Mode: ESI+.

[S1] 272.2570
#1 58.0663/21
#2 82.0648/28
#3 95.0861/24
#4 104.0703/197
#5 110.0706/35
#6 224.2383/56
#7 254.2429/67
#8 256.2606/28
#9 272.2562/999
Fragments: 224.2383 C15H30N+, 104.0703 C4H10NO2+, 82.0648 C5H8N+. Ion C16H34NO2+, likely [M+H]+ of C16H33NO2; structure open. (p = 0.79). RT 5.5 min.

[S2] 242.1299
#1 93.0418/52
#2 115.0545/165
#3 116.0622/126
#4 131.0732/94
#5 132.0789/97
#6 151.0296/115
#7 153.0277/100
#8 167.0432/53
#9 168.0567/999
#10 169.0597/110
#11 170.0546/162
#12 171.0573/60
Main product ions: 168.0567 C9H11ClN+, 115.0545 C9H7+. [M+H]+ of C13H20ClNO; best candidate, uncertain: threo-Dihydrobupropion, CC(NC(C)(C)C)C(O)c1cccc(Cl)c1. (p = 0.62). RT 6.0 min.
Structure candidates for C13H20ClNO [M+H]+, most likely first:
- threo-Dihydrobupropion, CC(NC(C)(C)C)C(O)c1cccc(Cl)c1: 0.62
- not listed: 0.38

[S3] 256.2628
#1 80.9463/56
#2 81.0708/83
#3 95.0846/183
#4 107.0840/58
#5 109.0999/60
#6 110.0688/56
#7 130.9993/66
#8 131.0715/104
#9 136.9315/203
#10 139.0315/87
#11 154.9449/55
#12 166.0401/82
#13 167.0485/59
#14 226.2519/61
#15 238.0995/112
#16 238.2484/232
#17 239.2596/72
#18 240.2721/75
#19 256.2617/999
Precursor loses CH2O to 226.2519. The ion is C16H34NO+. This scan alone may not settle the call. RT 6.2 min.

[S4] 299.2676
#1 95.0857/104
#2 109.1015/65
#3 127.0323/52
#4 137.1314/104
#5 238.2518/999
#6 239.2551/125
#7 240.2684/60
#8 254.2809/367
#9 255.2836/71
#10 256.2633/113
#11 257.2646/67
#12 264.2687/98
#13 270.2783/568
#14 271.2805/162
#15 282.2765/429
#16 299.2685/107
Precursor loses HNCO to 256.2633. Small ions: 109.1015 C8H13+, 95.0857 C7H11+. No confident formula. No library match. RT 6.4 min.

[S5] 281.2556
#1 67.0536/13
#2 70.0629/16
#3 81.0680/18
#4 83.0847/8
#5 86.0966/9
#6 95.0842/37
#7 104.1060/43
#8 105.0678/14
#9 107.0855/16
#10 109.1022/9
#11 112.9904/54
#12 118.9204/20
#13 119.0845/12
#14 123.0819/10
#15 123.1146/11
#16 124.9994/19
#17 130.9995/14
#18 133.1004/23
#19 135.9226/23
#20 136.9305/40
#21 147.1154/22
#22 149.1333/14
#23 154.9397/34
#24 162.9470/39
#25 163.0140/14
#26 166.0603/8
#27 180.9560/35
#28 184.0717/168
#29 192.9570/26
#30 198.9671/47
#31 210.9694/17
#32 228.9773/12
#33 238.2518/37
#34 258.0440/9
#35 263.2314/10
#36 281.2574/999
Small ions: 104.1060 C5H14NO+, 86.0966 C5H12N+. No confident formula. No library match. RT 6.8 min.

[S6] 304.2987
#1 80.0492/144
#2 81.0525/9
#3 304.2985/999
Cetylpyridinium, CCCCCCCCCCCCCCCC[n+]1ccccc1 or a close isomer (C21H38N, [M]+). (p = 0.91). RT 6.9 min.
Structure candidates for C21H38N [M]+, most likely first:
- Cetylpyridinium, CCCCCCCCCCCCCCCC[n+]1ccccc1: 0.91
- not listed: 0.09

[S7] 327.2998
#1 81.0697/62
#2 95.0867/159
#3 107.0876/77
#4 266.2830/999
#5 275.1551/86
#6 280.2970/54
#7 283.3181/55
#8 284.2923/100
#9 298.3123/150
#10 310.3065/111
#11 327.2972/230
Precursor loses HNCO to 284.2923. Assigned ions: 284.2923 C18H38NO+, 266.2830 C18H36N+, 81.0697 C6H9+. Tentative composition C19H39N2O2+. (p = 0.83). RT 7.0 min.
Structure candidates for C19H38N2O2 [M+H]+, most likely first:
- N-carbamoyloctadecanamide, CCCCCCCCCCCCCCCCCC(=O)NC(N)=O: 0.10
- 6-oxooctadecylurea, CCCCCCCCCCCCC(=O)CCCCCNC(N)=O: 0.03
- not listed: 0.87

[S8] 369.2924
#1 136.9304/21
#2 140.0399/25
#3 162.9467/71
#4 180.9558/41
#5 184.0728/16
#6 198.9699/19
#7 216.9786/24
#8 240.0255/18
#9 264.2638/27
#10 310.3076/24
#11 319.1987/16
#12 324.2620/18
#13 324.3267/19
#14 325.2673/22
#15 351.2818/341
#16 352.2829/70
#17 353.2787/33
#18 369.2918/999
Precursor loses H2O to 351.2818. Tentative formulas, best first: C21H41N2OS+ 0.09. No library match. RT 7.4 min.

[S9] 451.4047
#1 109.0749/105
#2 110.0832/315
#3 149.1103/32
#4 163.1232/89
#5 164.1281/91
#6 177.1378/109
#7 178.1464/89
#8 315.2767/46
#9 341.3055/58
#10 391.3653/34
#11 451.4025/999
Small ions: 164.1281 C7H18NO3+. Tentative formulas, best first: C31H51N2+ 0.39. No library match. RT 7.8 min.

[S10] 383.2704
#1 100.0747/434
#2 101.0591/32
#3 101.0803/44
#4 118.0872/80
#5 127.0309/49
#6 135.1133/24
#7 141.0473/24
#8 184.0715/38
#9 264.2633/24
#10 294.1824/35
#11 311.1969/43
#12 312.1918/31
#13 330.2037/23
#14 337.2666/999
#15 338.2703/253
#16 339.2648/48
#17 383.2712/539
Precursor loses CH2O2 to 337.2666. Small ions: 118.0872 C5H12NO2+. No confident formula. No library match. RT 7.8 min.

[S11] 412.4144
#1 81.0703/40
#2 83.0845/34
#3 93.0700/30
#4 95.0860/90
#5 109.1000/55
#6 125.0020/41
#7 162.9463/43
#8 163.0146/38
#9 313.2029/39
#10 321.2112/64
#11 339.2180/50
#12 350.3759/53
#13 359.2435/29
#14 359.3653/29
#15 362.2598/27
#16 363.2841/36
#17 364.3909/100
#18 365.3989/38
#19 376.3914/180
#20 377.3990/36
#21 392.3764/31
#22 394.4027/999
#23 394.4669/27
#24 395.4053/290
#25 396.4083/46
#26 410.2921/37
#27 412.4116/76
Precursor loses H2O to 394.4027, 2 H2O to 376.3914. Peaks explained: 394.4027 C26H52NO+, 376.3914 C26H50N+. Ion C26H54NO2+, likely [M+H]+ of C26H53NO2; structure open. (p = 0.84). RT 7.9 min.

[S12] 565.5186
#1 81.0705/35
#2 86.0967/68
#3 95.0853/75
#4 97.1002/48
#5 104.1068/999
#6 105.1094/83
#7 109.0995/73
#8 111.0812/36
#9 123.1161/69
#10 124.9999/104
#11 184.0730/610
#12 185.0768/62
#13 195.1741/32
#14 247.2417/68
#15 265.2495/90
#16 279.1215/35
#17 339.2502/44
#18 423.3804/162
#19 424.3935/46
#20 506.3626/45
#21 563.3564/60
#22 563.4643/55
Small ions: 123.1161 C9H15+, 104.1068 C5H14NO+, 95.0853 C7H11+. No confident formula. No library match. RT 8.5 min.

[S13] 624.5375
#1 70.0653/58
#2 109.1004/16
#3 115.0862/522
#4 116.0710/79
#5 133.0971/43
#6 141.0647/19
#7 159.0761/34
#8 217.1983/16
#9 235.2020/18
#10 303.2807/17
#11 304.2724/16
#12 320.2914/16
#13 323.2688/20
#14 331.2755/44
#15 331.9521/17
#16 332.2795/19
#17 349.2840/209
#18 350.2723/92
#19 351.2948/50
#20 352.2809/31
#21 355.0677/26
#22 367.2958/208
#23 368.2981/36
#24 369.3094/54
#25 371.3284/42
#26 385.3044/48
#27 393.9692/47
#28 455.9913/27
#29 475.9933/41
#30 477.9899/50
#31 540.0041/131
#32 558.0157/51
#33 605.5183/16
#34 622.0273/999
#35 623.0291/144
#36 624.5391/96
Small ions: 116.0710 C5H10NO2+, 115.0862 C5H11N2O+, 70.0653 C4H8N+. No confident formula. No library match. RT 8.9 min.

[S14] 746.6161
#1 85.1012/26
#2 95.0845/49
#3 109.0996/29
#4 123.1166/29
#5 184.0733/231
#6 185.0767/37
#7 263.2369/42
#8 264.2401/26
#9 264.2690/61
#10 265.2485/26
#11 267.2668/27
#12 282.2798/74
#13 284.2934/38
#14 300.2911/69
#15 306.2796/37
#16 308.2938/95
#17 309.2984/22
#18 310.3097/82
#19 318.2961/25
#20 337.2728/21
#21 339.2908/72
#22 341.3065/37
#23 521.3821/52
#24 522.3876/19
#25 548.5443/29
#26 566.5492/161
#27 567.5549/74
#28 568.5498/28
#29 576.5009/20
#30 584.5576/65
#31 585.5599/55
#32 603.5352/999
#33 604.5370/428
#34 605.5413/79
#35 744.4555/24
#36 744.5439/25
Precursor loses C6H12O6 to 566.5492. Main product ions: 603.5352 C39H71O4+, 566.5492 C36H72NO3+, 310.3097 C20H40NO+, 308.2938 C20H38NO+, 300.2911 C18H38NO2+, 282.2798 C18H36NO+. A weak lead: HexCer 36:0;O3, C42H83NO9, [M+H]+. (p = 0.61). RT 10.0 min.

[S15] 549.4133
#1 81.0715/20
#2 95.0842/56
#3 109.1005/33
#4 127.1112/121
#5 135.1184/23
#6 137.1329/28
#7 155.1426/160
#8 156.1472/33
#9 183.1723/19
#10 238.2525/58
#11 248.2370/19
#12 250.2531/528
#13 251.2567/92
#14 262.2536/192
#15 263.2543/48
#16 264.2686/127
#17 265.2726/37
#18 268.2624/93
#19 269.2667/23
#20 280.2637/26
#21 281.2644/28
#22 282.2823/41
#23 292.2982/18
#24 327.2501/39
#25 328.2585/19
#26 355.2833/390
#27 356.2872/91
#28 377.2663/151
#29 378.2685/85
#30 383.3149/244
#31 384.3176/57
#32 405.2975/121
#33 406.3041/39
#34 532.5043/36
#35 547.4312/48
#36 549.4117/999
Tentative composition C31H58NaO6+. This scan alone may not settle the call. RT 10.5 min.

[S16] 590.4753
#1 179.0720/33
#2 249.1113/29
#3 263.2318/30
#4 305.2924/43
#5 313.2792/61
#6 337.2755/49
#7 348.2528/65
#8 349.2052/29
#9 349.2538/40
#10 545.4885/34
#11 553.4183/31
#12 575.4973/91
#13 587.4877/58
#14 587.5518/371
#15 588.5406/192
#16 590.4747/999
Tentative composition C34H65NNaO5+. This scan alone may not settle the call. RT 10.5 min.

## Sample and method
Source: Homo sapiens
Mass spectrometer: maXis
Study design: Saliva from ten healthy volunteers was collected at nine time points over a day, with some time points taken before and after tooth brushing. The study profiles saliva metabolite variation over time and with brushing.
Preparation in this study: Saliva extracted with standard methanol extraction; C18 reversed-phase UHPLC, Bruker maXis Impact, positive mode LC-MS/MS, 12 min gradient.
This injection: material: saliva; time: time point 4; extract: methanol
Study: SEED - Saliva Metabolomics
Keywords: SEED, Saliva
MassIVE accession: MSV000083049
